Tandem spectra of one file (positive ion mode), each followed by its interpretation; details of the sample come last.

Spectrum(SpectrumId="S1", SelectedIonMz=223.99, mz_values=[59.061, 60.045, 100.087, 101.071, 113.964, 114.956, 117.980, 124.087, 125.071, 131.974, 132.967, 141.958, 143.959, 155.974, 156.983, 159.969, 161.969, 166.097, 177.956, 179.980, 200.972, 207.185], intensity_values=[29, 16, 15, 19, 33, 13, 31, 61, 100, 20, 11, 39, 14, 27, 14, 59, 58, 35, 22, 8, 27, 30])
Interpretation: Reads as inorganic or metal-containing ion. Confidence 0.80. It comes off at 21.8 min.

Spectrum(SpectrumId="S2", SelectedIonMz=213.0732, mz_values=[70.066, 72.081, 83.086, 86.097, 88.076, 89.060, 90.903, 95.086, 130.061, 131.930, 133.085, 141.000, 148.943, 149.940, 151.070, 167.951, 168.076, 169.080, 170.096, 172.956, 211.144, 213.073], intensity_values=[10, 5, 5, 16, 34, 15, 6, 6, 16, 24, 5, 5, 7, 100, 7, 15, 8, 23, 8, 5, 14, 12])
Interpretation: By mass alone: 89.060 C4H9O2+. No confident formula. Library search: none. It comes off at 21.8 min.

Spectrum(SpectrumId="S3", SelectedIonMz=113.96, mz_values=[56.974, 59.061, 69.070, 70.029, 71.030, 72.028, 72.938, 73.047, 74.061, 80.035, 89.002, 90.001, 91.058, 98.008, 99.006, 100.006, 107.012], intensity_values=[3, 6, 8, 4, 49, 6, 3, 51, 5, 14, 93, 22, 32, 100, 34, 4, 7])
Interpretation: No confident formula. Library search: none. It comes off at 21.8 min.

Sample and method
Sample origin: Nostoc punctiforme
Acquired on: Q Exactive
Preparation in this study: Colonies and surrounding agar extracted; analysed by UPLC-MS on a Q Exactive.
Sample: extract: colony and surrounding agar; genotype: pks2 knockout; medium: BG11 agar (with nitrogen); strain: ATCC 29133 (PCC 73102)
Title: Nostoc punctiforme ATCC 29133
